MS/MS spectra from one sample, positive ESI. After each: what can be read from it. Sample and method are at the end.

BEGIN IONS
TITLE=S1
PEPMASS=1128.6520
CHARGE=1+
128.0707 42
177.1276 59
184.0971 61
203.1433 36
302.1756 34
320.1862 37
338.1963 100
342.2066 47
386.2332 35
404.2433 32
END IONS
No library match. No confident formula. Small ions: 128.0707 C6H10NO2+. Elutes at 4.8 min.

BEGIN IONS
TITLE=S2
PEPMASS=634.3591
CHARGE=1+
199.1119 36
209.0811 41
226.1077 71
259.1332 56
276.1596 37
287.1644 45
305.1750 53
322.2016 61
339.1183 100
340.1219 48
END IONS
Tentative composition C34H52NO10+. (p = 0.84). Elutes at 4.8 min.
Peak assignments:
  339.1183: C27H15+
  322.2016: C18H28NO4+
  305.1750: C18H25O4+
  287.1644: C18H23O3+
  276.1596: C16H22NO3+
  259.1332: C16H19O3+
  226.1077: C11H16NO4+
  209.0811: C11H13O4+
  199.1119: C14H15O+

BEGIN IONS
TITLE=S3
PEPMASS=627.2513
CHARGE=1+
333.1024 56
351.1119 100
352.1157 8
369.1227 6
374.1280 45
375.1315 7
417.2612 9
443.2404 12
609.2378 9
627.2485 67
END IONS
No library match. Candidate ion formulas, none certain: C27H39N4O13+ (score 0.16, explains 90%). Elutes at 4.9 min.

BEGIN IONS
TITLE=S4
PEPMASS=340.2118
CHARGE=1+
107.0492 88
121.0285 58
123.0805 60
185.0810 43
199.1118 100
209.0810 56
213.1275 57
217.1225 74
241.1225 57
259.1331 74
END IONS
Ion formula C18H30NO5+; adduct and structure open. (p = 0.99). Elutes at 4.9 min.
Peak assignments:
  259.1331: C16H19O3+ loss of C2H11NO2
  241.1225: C16H17O2+ loss of C2H13NO3
  213.1275: C15H17O+
  209.0810: C11H13O4+
  185.0810: C9H13O4+
  123.0805: C8H11O+
  121.0285: C7H5O2+
  107.0492: C7H7O+

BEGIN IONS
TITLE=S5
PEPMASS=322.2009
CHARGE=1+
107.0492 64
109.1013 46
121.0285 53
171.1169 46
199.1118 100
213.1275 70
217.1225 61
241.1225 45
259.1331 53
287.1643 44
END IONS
Ion C18H28NO4+, likely [M+H]+ of C18H27NO4; structure open. (p = 0.76). Elutes at 4.9 min.
Peak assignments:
  287.1643: C18H23O3+ loss of H2O + NH3
  259.1331: C16H19O3+ loss of C2H9NO
  241.1225: C16H17O2+ loss of C2H11NO2
  217.1225: C14H17O2+
  213.1275: C15H17O+
  171.1169: C13H15+
  121.0285: C7H5O2+
  109.1013: C8H13+
  107.0492: C7H7O+
Candidates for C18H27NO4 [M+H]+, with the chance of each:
  C=CC(C)=CC(C)C(=O)C=CCC(CC(N)=O)CC(=O)OCC (in silico) 0.10
  none of these 0.90

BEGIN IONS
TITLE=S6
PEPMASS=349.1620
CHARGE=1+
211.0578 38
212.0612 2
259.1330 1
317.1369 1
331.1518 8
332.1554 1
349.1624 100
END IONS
Ion C17H26NaO6+, likely [M+Na]+ of C17H26O6; structure open. (p = 0.72). Elutes at 4.9 min.
Peak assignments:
  349.1624: C17H26NaO6+ precursor
  331.1518: C17H24NaO5+ loss of H2O
  211.0578: C8H12NaO5+

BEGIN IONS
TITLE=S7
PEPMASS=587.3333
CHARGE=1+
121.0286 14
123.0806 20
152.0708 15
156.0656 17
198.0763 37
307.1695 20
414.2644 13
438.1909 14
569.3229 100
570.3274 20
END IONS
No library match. Candidate ion formulas, none certain: C32H47N2O8+ (score 0.74, explains 92%). If right, neutral C32H46N2O8, [M+H]+. Assuming C32H47N2O8+: peaks explained: 569.3229 C32H45N2O7+, 414.2644 C25H36NO4+, 307.1695 C21H23O2+, 198.0763 C9H12NO4+, 156.0656 C7H10NO3+, 152.0708 C8H10NO2+, 123.0806 C8H11O+, 121.0286 C7H5O2+. Losses from the precursor: H2O to 569.3229. Elutes at 4.9 min.

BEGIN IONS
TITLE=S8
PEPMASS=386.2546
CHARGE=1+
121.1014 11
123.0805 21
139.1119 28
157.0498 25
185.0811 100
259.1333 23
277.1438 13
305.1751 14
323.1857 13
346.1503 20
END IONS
Ion C20H36NO6+, likely [M+NH4]+ of C20H32O6; structure open. (p = 0.84). Elutes at 5.4 min.
Peak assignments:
  323.1857: C18H27O5+ loss of C2H9NO
  305.1751: C18H25O4+ loss of C2H11NO2
  185.0811: C9H13O4+
  157.0498: C7H9O4+
  139.1119: C9H15O+
  123.0805: C8H11O+
  121.1014: C9H13+

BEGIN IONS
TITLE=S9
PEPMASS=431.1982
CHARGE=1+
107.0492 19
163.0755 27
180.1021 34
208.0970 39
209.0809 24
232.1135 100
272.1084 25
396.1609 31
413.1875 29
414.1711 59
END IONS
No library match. Candidate ion formulas, none certain: C26H27N2O4+ (score 0.45, explains 97%); C21H32N2NaO4S+ (score 0.20, explains 97%). Losses from the precursor: NH3 to 414.1711, H2O to 413.1875, H2O + NH3 to 396.1609. Elutes at 5.4 min.

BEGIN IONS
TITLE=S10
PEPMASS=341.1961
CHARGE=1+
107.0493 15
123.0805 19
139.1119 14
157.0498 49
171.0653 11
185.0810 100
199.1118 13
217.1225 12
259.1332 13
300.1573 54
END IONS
Tentative composition C18H29O6+. (p = 0.56). Elutes at 5.4 min.
Peak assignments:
  300.1573: C15H24O6+•
  259.1332: C16H19O3+ loss of C2H10O3
  185.0810: C9H13O4+
  171.0653: C8H11O4+
  157.0498: C7H9O4+
  139.1119: C9H15O+
  123.0805: C8H11O+
  107.0493: C7H7O+

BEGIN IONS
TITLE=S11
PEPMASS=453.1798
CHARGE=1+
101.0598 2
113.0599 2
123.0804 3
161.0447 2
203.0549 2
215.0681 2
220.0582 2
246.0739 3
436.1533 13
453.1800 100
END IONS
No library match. Candidate ion formulas, none certain: C26H26N2NaO4+ (score 0.10, explains 91%). Losses from the precursor: NH3 to 436.1533. Small ions: 113.0599 C6H9O2+, 101.0598 C5H9O2+. Elutes at 5.5 min.

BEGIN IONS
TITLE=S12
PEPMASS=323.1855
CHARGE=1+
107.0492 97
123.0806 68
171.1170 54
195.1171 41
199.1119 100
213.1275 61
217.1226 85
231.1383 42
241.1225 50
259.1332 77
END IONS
Ion C18H27O5+, likely [M+H]+ of C18H26O5; structure open. (p = 0.89). Elutes at 5.5 min.
Peak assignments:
  259.1332: C16H19O3+ loss of C2H8O2
  241.1225: C16H17O2+ loss of C2H10O3
  231.1383: C15H19O2+ loss of C3H8O3
  217.1226: C14H17O2+
  213.1275: C15H17O+
  195.1171: C15H15+
  171.1170: C13H15+
  123.0806: C8H11O+
  107.0492: C7H7O+

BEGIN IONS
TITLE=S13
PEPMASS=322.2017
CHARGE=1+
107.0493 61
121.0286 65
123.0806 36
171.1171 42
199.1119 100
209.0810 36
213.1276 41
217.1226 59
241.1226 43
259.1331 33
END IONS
Ion C18H28NO4+, likely [M+H]+ of C18H27NO4; structure open. (p = 0.76). Elutes at 5.5 min.
Peak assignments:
  259.1331: C16H19O3+ loss of C2H9NO
  241.1226: C16H17O2+ loss of C2H11NO2
  217.1226: C14H17O2+
  213.1276: C15H17O+
  209.0810: C11H13O4+
  171.1171: C13H15+
  123.0806: C8H11O+
  121.0286: C7H5O2+
  107.0493: C7H7O+
Candidates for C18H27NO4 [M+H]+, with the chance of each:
  C=CC(C)=CC(C)C(=O)C=CCC(CC(N)=O)CC(=O)OCC (in silico) 0.10
  none of these 0.90

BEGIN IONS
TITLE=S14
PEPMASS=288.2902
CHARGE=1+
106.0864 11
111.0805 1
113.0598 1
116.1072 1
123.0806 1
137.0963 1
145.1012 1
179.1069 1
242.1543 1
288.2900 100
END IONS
Ion formula C17H38NO2+; adduct and structure open. (p = 0.92). Elutes at 5.7 min.
Peak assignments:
  288.2900: C17H38NO2+ precursor
  116.1072: C6H14NO+
  111.0805: C7H11O+
  106.0864: C4H12NO2+
Candidates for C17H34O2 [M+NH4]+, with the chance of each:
  Methyl hexadecanoate, CCCCCCCCCCCCCCCC(=O)OC 0.30
  FA 17:0, CCCCCCCCCCCCCCCCC(=O)O 0.09
  none of these 0.61

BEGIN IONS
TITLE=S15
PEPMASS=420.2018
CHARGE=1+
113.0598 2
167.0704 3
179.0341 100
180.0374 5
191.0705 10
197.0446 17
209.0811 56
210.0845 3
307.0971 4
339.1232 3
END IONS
Ion C22H30NO7+, likely [M+NH4]+ of C22H26O7; structure open. (p = 0.74). Elutes at 5.7 min.
Peak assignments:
  209.0811: C11H13O4+
  197.0446: C9H9O5+
  191.0705: C11H11O3+
  179.0341: C9H7O4+

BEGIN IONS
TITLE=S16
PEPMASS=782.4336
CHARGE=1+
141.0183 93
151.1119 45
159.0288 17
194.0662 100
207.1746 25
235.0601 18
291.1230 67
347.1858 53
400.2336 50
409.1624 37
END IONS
Ion C40H64NO14+, likely [2M+NH4]+ of C20H30O7; structure open. Another ion of the same compound would help confirm this. (p = 0.87). Elutes at 5.8 min.
Peak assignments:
  400.2336: C20H34NO7+
  347.1858: C20H27O5+
  291.1230: C16H19O5+
  235.0601: C12H11O5+
  207.1746: C14H23O+
  194.0662: C6H12NO6+
  159.0288: C6H7O5+
  151.1119: C10H15O+
  141.0183: C6H5O4+

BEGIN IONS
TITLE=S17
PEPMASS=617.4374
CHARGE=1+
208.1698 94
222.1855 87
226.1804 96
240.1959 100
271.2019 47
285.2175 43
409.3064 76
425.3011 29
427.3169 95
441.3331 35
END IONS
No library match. Candidate ion formulas, none certain: C32H61N2O9+ (score 0.20, explains 93%). Elutes at 6.1 min.

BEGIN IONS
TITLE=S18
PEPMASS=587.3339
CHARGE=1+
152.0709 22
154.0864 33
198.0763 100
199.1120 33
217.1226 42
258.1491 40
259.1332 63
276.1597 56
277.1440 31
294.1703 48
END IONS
Tentative composition C32H47N2O8+. (p = 0.82). Elutes at 6.2 min.
Peak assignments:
  294.1703: C16H24NO4+
  277.1440: C16H21O4+
  276.1597: C16H22NO3+
  259.1332: C16H19O3+
  258.1491: C16H20NO2+
  217.1226: C14H17O2+
  199.1120: C14H15O+
  198.0763: C9H12NO4+
  154.0864: C8H12NO2+
  152.0709: C8H10NO2+

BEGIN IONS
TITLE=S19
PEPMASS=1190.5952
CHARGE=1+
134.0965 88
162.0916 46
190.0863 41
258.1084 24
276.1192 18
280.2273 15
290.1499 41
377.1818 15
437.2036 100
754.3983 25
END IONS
Tentative composition C57H92NO25+. (p = 0.53). Elutes at 6.2 min.
Peak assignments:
  437.2036: C19H33O11+
  377.1818: C17H29O9+
  280.2273: C17H30NO2+
  190.0863: C11H12NO2+
  162.0916: C10H12NO+

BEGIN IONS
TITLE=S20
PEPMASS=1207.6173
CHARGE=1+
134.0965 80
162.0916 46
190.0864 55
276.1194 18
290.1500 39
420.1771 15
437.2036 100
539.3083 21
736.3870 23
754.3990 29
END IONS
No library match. No confident formula. Small ions: 134.0965 C9H12N+. Elutes at 6.2 min.

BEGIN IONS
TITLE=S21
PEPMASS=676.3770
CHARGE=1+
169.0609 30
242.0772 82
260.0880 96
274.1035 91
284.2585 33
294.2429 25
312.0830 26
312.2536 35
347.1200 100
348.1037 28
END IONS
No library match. No confident formula. Small ions: 169.0609 C7H9N2O3+. Elutes at 6.3 min.

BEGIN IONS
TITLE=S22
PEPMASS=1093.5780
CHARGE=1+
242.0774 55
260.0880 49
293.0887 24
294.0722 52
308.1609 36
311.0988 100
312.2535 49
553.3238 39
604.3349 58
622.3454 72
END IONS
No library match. No confident formula. Elutes at 6.3 min.

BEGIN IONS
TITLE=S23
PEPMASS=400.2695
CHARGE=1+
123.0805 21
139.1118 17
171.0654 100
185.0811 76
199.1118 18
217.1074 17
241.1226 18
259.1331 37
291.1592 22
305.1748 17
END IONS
Ion C21H38NO6+, likely [M+NH4]+ of C21H34O6; structure open. (p = 0.84). Elutes at 6.3 min.
Peak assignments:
  305.1748: C18H25O4+ loss of C3H13NO2
  217.1074: C10H17O5+
  199.1118: C14H15O+
  185.0811: C9H13O4+
  171.0654: C8H11O4+
  139.1118: C9H15O+
  123.0805: C8H11O+

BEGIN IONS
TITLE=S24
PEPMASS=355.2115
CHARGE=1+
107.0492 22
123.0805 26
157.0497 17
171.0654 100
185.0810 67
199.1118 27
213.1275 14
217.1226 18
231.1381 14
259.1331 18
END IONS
Ion C19H31O6+, likely [M+H]+ of C19H30O6; structure open. (p = 0.82). Elutes at 6.3 min.
Peak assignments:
  259.1331: C16H19O3+ loss of C3H12O3
  185.0810: C9H13O4+
  171.0654: C8H11O4+
  157.0497: C7H9O4+
  123.0805: C8H11O+
  107.0492: C7H7O+

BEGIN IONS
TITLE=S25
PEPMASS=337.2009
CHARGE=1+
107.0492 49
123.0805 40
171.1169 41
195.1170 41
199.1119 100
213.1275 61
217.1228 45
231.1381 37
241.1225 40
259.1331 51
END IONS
Tentative composition C19H29O5+. Another ion of the same compound would help confirm this. (p = 0.80). Elutes at 6.4 min.
Peak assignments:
  259.1331: C16H19O3+ loss of C3H10O2
  241.1225: C16H17O2+ loss of C3H12O3
  231.1381: C15H19O2+
  217.1228: C14H17O2+
  171.1169: C13H15+
  123.0805: C8H11O+
  107.0492: C7H7O+

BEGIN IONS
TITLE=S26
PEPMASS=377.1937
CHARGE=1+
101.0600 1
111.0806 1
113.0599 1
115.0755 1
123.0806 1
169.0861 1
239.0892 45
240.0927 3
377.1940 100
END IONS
Ion C19H30NaO6+, likely [M+Na]+ of C19H30O6; structure open. Another ion of the same compound would help confirm this. (p = 0.76). Elutes at 6.4 min.
Peak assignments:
  377.1940: C19H30NaO6+ precursor
  239.0892: C10H16NaO5+

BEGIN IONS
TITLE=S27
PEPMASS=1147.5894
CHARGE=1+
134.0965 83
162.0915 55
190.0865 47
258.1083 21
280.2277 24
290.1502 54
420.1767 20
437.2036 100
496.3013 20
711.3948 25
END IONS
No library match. No confident formula. Small ions: 134.0965 C9H12N+. Elutes at 6.4 min.

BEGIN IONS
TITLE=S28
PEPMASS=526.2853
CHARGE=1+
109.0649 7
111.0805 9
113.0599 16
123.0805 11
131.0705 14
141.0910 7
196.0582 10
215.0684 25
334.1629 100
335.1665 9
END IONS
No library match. No confident formula. Small ions: 131.0705 C6H11O3+, 113.0599 C6H9O2+, 109.0649 C7H9O+. Elutes at 6.4 min.

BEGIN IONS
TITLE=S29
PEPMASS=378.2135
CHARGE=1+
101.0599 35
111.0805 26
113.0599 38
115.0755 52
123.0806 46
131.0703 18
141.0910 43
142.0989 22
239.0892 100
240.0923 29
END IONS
Tentative composition C17H32NO8+. (p = 0.58). Elutes at 6.4 min.
Peak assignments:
  141.0910: C8H13O2+
  131.0703: C6H11O3+
  123.0806: C8H11O+
  115.0755: C6H11O2+
  113.0599: C6H9O2+
  111.0805: C7H11O+
  101.0599: C5H9O2+

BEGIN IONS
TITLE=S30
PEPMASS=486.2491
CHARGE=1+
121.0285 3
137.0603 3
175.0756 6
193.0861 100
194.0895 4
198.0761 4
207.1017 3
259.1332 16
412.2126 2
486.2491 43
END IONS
Tentative composition C27H36NO7+. (p = 0.73). Elutes at 6.5 min.
Peak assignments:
  486.2491: C27H36NO7+ precursor
  259.1332: C16H19O3+
  198.0761: C9H12NO4+
  193.0861: C11H13O3+
  175.0756: C11H11O2+

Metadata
Organism: Streptomyces sp.
Mass spectrometer: Q Exactive
This injection: extract: methanol; material: culture extract; time: 14 days; method: C18 reversed phase, positive mode DDA, Q Exactive; medium: ISP-2 agar
Title: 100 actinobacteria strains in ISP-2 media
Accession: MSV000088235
